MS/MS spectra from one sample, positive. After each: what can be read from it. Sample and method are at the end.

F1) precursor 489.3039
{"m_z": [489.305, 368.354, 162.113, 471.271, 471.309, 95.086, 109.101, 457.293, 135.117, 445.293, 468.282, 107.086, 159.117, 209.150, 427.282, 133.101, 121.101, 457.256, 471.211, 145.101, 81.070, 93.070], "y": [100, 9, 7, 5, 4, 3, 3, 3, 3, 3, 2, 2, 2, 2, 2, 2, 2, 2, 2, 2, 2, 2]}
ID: Fragments with one fitting formula: 162.113 C7H16NO3+, 159.117 C12H15+, 145.101 C11H13+, 135.117 C10H15+, 133.101 C10H13+, 121.101 C9H13+, 109.101 C8H13+, 107.086 C8H11+, 95.086 C7H11+, 93.070 C7H9+, 81.070 C6H9+. Elutes at 18.8 min.

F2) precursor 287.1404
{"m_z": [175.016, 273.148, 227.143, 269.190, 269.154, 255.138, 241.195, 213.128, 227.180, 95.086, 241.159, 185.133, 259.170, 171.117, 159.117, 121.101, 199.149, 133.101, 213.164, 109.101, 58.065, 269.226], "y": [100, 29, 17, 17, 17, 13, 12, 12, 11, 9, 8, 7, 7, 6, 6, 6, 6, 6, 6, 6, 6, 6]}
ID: Fragments with one fitting formula: 171.117 C13H15+, 159.117 C12H15+, 133.101 C10H13+, 121.101 C9H13+, 109.101 C8H13+, 95.086 C7H11+, 58.065 C3H8N+. Elutes at 18.9 min.

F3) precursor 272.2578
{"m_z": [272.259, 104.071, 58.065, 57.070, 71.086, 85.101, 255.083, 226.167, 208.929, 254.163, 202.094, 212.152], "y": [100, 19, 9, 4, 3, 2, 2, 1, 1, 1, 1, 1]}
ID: [M+H]+ of C16H33NO2; probably 2-(Dodecyldimethylammonio)acetate, CCCCCCCCCCCC[N+](C)(C)CC(=O)[O-] or a near isomer. Elutes at 18.8 min.
Possible structures for C16H33NO2 [M+H]+ (probability): 2-(Dodecyldimethylammonio)acetate, CCCCCCCCCCCC[N+](C)(C)CC(=O)[O-], p=82%; none of these, p=18%
Peaks: 57.070 C4H9+; 58.065 C3H8N+; 71.086 C5H11+; 85.101 C6H13+ (C10H21NO2 lost); 104.071 C4H10NO2+ (C12H24 lost); 272.259 C16H34NO2+ precursor

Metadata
Acquired on: Q Exactive HF
Study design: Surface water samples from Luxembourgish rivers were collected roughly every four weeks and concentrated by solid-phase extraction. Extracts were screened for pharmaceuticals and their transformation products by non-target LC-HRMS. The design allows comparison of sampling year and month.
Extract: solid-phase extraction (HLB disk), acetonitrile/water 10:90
Material: river surface water
Setting: river, Luxembourg monitoring
Method: LC-HRMS Q Exactive HF, positive mode
Dataset: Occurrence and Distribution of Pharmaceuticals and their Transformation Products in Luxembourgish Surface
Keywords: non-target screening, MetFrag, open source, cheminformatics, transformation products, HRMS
